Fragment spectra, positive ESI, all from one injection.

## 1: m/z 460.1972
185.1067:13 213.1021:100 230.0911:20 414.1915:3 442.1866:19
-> Likely formula C25H25N5O4 ([M+H]+, ion C25H26N5O4+). Likely class: Diazanaphthalenes. Retention time: 5.1 min.
Candidates for C25H25N5O4 [M+H]+, with the chance of each: CC1NC(=O)C(CC2(O)c3ccccc3N3C(=O)C(C)(C)NC32)n2c1nc1ccccc1c2=O, p=0.38; CCC1NC2N(C1=O)c1ccccc1C2(O)CC1C(=O)NC(C)c2nc3ccccc3c(=O)n21 (in silico), p=0.13; none of these, p=0.49
Fragment ions: 442.1866 C25H24N5O3+; 230.0911 C12H12N3O2+; 213.1021 C13H13N2O+; 185.1067 C12H13N2+

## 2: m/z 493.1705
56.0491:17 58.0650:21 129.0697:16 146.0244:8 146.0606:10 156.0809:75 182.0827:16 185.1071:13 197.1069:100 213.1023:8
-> Likely formula C25H24N4O7 ([M+H]+, ion C25H25N4O7+). Retention time: 5.1 min.
Fragment ions: 213.1023 C13H13N2O+; 197.1069 C13H13N2+; 185.1071 C12H13N2+; 182.0827 C12H10N2+•; 156.0809 C11H10N+; 146.0606 C9H8NO+; 129.0697 C10H9+; 58.0650 C3H8N+; 56.0491 C3H6N+

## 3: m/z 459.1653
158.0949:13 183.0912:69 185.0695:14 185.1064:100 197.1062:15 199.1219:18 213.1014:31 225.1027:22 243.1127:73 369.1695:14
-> Likely formula C25H22N4O5 ([M+H]+, ion C25H23N4O5+). Retention time: 5.1 min.
Candidates, with the chance of each: CC(=O)c1nc2ccccc2c(=O)n1C1CC2(OC1=O)c1ccccc1N1C(=O)C(C)(C)NC12 as [M+H]+, p=0.18; CC(=O)N1C2N(C(=O)C1(C)C)c1ccccc1C21CC(n2cnc3ccccc3c2=O)C(=O)O1 as [M+H]+ (in silico), p=0.05; CC(=O)c1nc2ccccc2c(=O)n1C(CC1(O)c2ccccc2N2C(=O)C(C)(C)NC21)C(=O)O as [M+H-H2O]+, p=0.04; none of these, p=0.73
Fragment ions: 369.1695 C23H21N4O+; 243.1127 C14H15N2O2+; 225.1027 C14H13N2O+; 213.1014 C13H13N2O+; 199.1219 C13H15N2+; 197.1062 C13H13N2+; 185.1064 C12H13N2+; 185.0695 C11H9N2O+; 183.0912 C12H11N2+

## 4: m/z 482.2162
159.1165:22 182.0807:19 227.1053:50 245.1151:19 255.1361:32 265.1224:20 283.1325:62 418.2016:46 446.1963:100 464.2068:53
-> Likely formula C27H31NO7 ([M+H]+, ion C27H32NO7+). Likely class: Carboxylic acids and derivatives. Retention time: 5.2 min.
Candidates for C27H31NO7 [M+H]+, with the chance of each: CC(C=CC(=O)C(C)C(=O)NC(Cc1ccc(O)cc1)C(=O)O)=CC=CC(C)=CC(C)=CC(=O)O (in silico), p=0.10; none of these, p=0.90
Fragment ions: 464.2068 C27H30NO6+; 446.1963 C27H28NO5+; 418.2016 C26H28NO4+; 283.1325 C18H19O3+; 265.1224 C18H17O2+; 255.1361 C17H19O2+; 227.1053 C15H15O2+; 182.0807 C9H12NO3+; 159.1165 C12H15+

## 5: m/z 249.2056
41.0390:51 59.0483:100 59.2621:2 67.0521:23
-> Likely formula C13H28O4 ([M+H]+, ion C13H29O4+). Likely class: Organooxygen compounds. A better scan would help confirm this. Retention time: 5.3 min.
Candidates for C13H28O4 [M+H]+, with the chance of each: Tri(propylene glycol) butyl ether, CCCCOCC(C)OCC(C)OCC(C)O, p=0.10; Tripropylene glycol butyl ether, CCCCOC(CC)OC(C)COC(O)CC, p=0.05; none of these, p=0.85
Fragment ions: 59.0483 C3H7O+; 41.0390 C3H5+

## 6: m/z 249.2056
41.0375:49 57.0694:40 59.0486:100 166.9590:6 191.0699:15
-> Best ion formula, uncertain: C13H29O4+. Retention time: 5.3 min.
Fragment ions: 59.0486 C3H7O+; 57.0694 C4H9+; 41.0375 C3H5+

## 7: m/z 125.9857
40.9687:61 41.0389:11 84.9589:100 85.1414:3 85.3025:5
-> Reads as inorganic or metal-containing ion. A better scan would help confirm this. Retention time: 5.3 min.

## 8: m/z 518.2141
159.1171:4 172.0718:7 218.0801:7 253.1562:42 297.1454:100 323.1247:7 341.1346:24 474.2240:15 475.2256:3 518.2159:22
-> Best ion formula, uncertain: C28H33NNaO7+. Retention time: 5.3 min.
Fragment ions: 518.2159 C28H33NNaO7+ (precursor); 474.2240 C27H33NNaO5+; 341.1346 C18H22NaO5+; 323.1247 C18H20NaO4+; 297.1454 C17H22NaO3+; 253.1562 C16H22NaO+; 218.0801 C12H12NO3+; 172.0718 C9H11NNaO+; 159.1171 C12H15+

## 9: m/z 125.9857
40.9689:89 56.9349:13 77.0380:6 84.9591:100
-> Reads as inorganic or metal-containing ion. Retention time: 5.3 min.

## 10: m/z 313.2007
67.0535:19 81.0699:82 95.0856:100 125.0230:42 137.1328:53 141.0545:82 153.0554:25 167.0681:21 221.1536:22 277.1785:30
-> Likely formula C17H28O5 ([M+H]+, ion C17H29O5+). Retention time: 5.4 min.
Fragment ions: 277.1785 C17H25O3+; 221.1536 C14H21O2+; 153.0554 C8H9O3+; 141.0545 C7H9O3+; 137.1328 C10H17+; 125.0230 C6H5O3+; 95.0856 C7H11+; 81.0699 C6H9+; 67.0535 C5H7+

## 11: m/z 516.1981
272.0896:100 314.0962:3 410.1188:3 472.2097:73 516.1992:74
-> Likely formula C28H31NO7 ([M+Na]+, ion C28H31NNaO7+). Retention time: 5.4 min.
Fragment ions: 516.1992 C28H31NNaO7+ (precursor); 472.2097 C27H31NNaO5+

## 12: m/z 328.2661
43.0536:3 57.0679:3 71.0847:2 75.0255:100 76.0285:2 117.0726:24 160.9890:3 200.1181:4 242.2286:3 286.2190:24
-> Precursor loses C3H6 to 286.2190. Ranked ion formulas (unconfirmed): C19H38NOS+, score 0.34. Retention time: 5.4 min.

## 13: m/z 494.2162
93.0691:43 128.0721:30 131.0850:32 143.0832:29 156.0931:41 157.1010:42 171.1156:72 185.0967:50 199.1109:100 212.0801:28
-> Best ion formula, uncertain: C28H32NO7+. A better scan would help confirm this. Retention time: 5.5 min.
Fragment ions: 199.1109 C14H15O+; 185.0967 C13H13O+; 171.1156 C13H15+; 157.1010 C12H13+; 156.0931 C12H12+•; 131.0850 C10H11+; 93.0691 C7H9+

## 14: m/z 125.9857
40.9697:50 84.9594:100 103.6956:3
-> Reads as inorganic or metal-containing ion. Retention time: 5.6 min.

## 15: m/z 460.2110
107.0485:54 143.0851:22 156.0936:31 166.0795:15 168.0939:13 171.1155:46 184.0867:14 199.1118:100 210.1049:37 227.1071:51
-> Ion formula C28H30NO5+; adduct and structure open. A better scan would help confirm this. Retention time: 5.8 min.
Fragment ions: 227.1071 C15H15O2+; 210.1049 C15H14O+•; 199.1118 C14H15O+; 184.0867 C13H12O+•; 171.1155 C13H15+; 168.0939 C13H12+•; 156.0936 C12H12+•; 143.0851 C11H11+; 107.0485 C7H7O+

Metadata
Species: Penicillium atrosanguineum
Mass spectrometer: 6545 Q-TOF LC/MS
Preparation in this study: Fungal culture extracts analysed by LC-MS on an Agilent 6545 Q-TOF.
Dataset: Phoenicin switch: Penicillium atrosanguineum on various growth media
Tags: Penicillium, atrosanguineum, carbon-sources
Accession: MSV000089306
